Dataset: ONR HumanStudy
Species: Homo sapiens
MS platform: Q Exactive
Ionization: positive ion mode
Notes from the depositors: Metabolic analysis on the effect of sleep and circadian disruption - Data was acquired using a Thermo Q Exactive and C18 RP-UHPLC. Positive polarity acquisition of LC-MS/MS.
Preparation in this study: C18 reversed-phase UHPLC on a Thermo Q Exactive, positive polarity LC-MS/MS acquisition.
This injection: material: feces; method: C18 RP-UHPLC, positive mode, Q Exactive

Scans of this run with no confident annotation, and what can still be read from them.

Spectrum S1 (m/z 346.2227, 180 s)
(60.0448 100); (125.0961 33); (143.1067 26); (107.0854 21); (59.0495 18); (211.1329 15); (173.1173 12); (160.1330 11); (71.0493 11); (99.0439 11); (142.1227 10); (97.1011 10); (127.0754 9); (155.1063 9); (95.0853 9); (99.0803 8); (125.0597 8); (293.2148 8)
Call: Fragment formulas: 143.1067 C8H15O2+, 107.0854 C8H11+. Best ion formula, uncertain: C17H32NO6+.

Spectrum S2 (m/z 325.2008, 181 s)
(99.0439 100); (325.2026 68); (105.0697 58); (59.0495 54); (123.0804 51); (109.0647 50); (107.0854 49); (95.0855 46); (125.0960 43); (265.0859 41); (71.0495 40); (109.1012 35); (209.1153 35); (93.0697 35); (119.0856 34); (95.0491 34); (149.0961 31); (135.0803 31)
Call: Composition C18H29O5+; not identified further. A better scan would help confirm this.

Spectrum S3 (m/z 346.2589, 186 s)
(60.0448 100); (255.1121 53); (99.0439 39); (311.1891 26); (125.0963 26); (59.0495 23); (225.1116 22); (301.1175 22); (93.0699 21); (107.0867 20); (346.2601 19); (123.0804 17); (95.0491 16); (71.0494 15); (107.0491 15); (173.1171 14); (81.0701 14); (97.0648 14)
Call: Best ion formula, uncertain: C18H36NO5+. A better scan would help confirm this.

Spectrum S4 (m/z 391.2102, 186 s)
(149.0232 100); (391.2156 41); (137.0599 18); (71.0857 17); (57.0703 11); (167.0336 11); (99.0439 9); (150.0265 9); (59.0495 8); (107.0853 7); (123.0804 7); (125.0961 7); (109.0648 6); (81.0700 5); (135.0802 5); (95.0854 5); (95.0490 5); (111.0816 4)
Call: Best ion formula, uncertain: C20H32NaO6+.

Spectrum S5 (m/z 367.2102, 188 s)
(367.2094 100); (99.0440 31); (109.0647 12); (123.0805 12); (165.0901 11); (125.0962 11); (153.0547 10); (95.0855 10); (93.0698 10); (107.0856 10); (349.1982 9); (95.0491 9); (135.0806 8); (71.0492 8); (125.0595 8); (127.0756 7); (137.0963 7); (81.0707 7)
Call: Precursor loses H2O to 349.1982. Peaks explained: 165.0901 C10H13O2+, 153.0547 C8H9O3+, 123.0805 C8H11O+, 109.0647 C7H9O+, 99.0440 C5H7O2+, 95.0855 C7H11+. Best ion formula, uncertain: C20H31O6+.

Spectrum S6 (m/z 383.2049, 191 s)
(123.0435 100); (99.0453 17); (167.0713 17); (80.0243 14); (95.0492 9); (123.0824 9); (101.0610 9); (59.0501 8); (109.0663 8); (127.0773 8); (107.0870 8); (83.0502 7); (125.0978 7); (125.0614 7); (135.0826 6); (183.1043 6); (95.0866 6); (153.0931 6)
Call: Likely formula C18H32O7 ([M+Na]+, ion C18H32NaO7+). Another ion of the same compound would help confirm this.

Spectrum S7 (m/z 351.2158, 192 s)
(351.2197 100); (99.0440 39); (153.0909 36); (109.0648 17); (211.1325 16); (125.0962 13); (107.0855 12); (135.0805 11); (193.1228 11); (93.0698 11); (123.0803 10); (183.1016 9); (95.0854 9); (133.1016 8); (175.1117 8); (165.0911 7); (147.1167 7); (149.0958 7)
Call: Likely formula C20H30O5 ([M+H]+, ion C20H31O5+).

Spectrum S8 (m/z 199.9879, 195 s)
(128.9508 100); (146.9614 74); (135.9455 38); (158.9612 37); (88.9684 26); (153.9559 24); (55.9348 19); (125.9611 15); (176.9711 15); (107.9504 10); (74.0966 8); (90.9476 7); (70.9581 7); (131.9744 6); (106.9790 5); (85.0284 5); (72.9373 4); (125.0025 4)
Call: Likely inorganic or metal-containing ion.

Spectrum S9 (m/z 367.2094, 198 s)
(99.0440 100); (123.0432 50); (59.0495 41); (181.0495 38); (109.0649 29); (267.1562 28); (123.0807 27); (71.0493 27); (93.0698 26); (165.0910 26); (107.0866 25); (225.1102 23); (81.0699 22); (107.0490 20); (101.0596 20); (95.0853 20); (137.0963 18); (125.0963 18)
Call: By mass alone: 107.0866 C8H11+, 95.0853 C7H11+, 93.0698 C7H9+, 81.0699 C6H9+, 59.0495 C3H7O+. Formula candidates: C20H31O6+ (95% of fragment height). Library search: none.

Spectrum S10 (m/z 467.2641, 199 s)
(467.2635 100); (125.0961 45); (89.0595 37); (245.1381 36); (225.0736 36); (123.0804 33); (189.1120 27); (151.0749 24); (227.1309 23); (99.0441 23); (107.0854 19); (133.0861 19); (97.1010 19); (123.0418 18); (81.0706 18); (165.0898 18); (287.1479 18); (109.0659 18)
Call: By mass alone: 109.0659 C7H9O+, 107.0854 C8H11+, 97.1010 C7H13+, 89.0595 C4H9O2+, 81.0706 C6H9+. No confident formula. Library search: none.

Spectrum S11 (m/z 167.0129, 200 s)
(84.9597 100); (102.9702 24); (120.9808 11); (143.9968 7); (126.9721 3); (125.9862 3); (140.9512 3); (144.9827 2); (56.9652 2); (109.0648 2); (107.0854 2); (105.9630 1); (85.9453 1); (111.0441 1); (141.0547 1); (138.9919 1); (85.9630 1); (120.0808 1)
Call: Likely inorganic or metal-containing ion.

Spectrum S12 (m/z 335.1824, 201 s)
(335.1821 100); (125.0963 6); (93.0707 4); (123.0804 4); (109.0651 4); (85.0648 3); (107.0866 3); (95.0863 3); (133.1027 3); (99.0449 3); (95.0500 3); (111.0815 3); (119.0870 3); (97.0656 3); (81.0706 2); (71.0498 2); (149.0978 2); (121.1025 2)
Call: Main product ions: 123.0804 C8H11O+, 109.0651 C7H9O+, 93.0707 C7H9+, 85.0648 C5H9O+. Likely formula C17H28O5 ([M+Na]+, ion C17H28NaO5+).

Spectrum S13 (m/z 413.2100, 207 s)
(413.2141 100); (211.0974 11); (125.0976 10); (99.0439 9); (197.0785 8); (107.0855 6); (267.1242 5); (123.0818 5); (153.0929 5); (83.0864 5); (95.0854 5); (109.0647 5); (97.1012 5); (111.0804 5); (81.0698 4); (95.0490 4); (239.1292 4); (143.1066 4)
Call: Likely formula C19H34O8 ([M+Na]+, ion C19H34NaO8+). A better scan would help confirm this.

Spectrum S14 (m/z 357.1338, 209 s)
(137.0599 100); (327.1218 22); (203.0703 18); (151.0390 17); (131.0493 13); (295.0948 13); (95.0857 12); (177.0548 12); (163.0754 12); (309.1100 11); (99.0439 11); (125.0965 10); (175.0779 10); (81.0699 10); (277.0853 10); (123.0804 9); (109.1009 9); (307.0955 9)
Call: Precursor loses CH2O to 327.1218. Likely formula C20H20O6 ([M+H]+, ion C20H21O6+). A better scan would help confirm this.
Candidates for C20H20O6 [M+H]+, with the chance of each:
  Balanophonin, COc1cc(C2Oc3c(OC)cc(C=CC=O)cc3C2CO)ccc1O: 12%
  none of these: 88%

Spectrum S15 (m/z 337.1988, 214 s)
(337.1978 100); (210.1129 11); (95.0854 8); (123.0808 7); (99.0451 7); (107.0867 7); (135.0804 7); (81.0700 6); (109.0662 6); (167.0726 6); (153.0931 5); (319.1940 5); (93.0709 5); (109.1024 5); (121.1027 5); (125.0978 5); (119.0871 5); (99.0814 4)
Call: Best ion formula, uncertain: C19H29O5+. The call may need more than this one scan.
